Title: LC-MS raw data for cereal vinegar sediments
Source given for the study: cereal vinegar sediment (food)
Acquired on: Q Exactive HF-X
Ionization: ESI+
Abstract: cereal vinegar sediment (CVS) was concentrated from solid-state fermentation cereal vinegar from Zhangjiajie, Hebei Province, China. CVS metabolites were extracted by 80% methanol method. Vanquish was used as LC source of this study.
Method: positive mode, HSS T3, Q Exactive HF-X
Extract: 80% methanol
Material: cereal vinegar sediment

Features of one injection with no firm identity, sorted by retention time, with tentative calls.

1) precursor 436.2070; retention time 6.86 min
70.0660	100	C4H8N+
72.0817	11	C4H10N+
81.0345	7	C5H5O+
84.0449	7	C4H6NO+
84.0815	8	C5H10N+
86.0972	16	C5H12N+
96.0453	9	C5H6NO+
110.0716	11	C5H8N3+
116.0713	14	C5H10NO2+
126.0556	19	C6H8NO2+
128.0710	16	C6H10NO2+
130.0868	31	C6H12NO2+
131.0497	7	C9H7O+
136.0759	7	C8H10NO+
156.0781	7	C6H10N3O2+
166.1232	43	C10H16NO+
180.1026	7	C10H14NO2+
194.0823	8	C10H12NO3+
194.1180	18	C11H16NO2+
226.1196	9	C10H16N3O3+
245.1145	6	C10H17N2O5+
274.1072	26
275.1740	8
279.1350	40	C14H19N2O4+
293.1863	32
307.1678	11
418.1483	11
436.2085	82	C21H30N3O7+ precursor
What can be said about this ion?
Likely formula C21H29N3O7 ([M+H]+, ion C21H30N3O7+). (p = 0.72)

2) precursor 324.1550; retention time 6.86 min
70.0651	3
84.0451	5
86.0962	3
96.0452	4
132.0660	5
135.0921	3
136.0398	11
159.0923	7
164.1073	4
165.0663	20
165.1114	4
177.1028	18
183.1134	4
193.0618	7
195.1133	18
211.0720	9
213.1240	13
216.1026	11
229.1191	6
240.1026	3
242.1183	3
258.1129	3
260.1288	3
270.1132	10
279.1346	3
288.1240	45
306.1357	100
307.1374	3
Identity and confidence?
Mass differences fit C5H7NO3 to 195.1133. Fragments with one fitting formula: 159.0923 C10H11N2+, 132.0660 C5H10NO3+, 84.0451 C4H6NO+. Formula: undetermined. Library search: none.

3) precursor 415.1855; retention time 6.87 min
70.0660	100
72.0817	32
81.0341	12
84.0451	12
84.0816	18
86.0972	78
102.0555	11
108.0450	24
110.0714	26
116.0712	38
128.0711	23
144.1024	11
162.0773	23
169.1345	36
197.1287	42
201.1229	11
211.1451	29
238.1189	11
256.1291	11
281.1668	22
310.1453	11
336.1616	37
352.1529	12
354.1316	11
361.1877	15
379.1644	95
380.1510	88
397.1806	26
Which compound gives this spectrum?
Mass differences fit H2O + NH3 to 380.1510. Fragments with one fitting formula: 169.1345 C9H17N2O+, 144.1024 C7H14NO2+, 128.0711 C6H10NO2+, 116.0712 C5H10NO2+, 110.0714 C5H8N3+, 108.0450 C6H6NO+, 102.0555 C4H8NO2+, 86.0972 C5H12N+, 84.0816 C5H10N+, 84.0451 C4H6NO+, 81.0341 C5H5O+, 70.0660 C4H8N+. Commonly read as 110.0714 (histidine immonium), 86.0972 (leucine or isoleucine immonium), 84.0816 (lysine or pipecolate immonium), though other structures fit. Formula: undetermined. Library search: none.

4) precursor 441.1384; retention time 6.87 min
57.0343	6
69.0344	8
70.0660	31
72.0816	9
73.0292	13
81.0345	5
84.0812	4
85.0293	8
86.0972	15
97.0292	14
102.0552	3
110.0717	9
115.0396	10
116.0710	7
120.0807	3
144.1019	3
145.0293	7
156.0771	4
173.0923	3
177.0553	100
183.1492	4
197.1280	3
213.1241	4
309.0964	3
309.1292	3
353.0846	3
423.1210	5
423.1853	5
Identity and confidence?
Fragments with one fitting formula: 116.0710 C5H10NO2+, 115.0396 C5H7O3+, 110.0717 C5H8N3+, 97.0292 C5H5O2+, 86.0972 C5H12N+, 85.0293 C4H5O2+, 73.0292 C3H5O2+, 72.0816 C4H10N+, 70.0660 C4H8N+. Commonly read as 70.0660 (proline immonium), though other structures fit. Formula: undetermined. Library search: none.

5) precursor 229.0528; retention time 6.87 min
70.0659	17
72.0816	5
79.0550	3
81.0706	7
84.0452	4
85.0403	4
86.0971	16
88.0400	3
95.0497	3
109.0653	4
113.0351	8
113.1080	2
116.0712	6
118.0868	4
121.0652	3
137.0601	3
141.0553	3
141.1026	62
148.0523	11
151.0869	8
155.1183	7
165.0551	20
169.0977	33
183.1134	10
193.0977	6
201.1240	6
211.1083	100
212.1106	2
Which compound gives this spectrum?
Fragments with one fitting formula: 151.0869 C8H11N2O+, 81.0706 C6H9+. Formula: undetermined. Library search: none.

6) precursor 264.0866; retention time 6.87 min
70.0659	100	C4H8N+
71.0692	35
120.0812	3
172.0974	2
218.0820	18	C12H12NO3+ loss of CH2O2
Which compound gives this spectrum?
Likely formula C13H13NO5 ([M+H]+, ion C13H14NO5+). (p = 0.74)

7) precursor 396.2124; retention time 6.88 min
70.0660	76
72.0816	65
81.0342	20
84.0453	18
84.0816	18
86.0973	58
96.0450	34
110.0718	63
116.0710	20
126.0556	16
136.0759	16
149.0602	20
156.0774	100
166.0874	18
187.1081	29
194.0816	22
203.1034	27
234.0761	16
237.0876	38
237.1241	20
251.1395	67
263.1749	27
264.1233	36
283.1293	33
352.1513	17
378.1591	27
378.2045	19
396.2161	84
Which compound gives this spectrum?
Mass differences fit H2O to 378.2045. Ranked ion formulas (unconfirmed): C19H30N3O6+ (87% of fragment height). The first would be C19H29N3O6 as [M+H]+. Under C19H30N3O6+: fragments: 378.2045 C19H28N3O5+, 352.1513 C16H22N3O6+, 283.1293 C13H19N2O5+, 264.1233 C14H18NO4+, 251.1395 C13H19N2O3+, 237.1241 C12H17N2O3+, 237.0876 C11H13N2O4+, 203.1034 C8H15N2O4+, 194.0816 C10H12NO3+, 187.1081 C8H15N2O3+, 166.0874 C9H12NO2+, 156.0774 C6H10N3O2+, 149.0602 C9H9O2+, 136.0759 C8H10NO+, 126.0556 C6H8NO2+, 116.0710 C5H10NO2+, 110.0718 C5H8N3+, 96.0450 C5H6NO+, 86.0973 C5H12N+, 84.0816 C5H10N+, 84.0453 C4H6NO+, 81.0342 C5H5O+, 72.0816 C4H10N+, 70.0660 C4H8N+. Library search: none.

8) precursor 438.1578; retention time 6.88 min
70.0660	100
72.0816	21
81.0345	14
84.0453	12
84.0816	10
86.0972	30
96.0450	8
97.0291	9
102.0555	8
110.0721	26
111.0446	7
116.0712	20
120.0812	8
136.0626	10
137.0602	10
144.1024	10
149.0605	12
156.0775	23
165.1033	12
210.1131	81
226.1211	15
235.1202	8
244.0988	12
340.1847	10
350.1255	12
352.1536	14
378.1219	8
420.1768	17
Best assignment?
Fragments with one fitting formula: 165.1033 C9H13N2O+, 156.0775 C6H10N3O2+, 144.1024 C7H14NO2+, 136.0626 C5H6N5+, 120.0812 C8H10N+, 116.0712 C5H10NO2+, 111.0446 C6H7O2+, 110.0721 C5H8N3+, 102.0555 C4H8NO2+, 97.0291 C5H5O2+, 96.0450 C5H6NO+, 86.0972 C5H12N+, 84.0816 C5H10N+, 84.0453 C4H6NO+, 72.0816 C4H10N+, 70.0660 C4H8N+. Commonly read as 110.0721 (histidine immonium), 86.0972 (leucine or isoleucine immonium), 70.0660 (proline immonium), though other structures fit. Formula: undetermined. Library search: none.
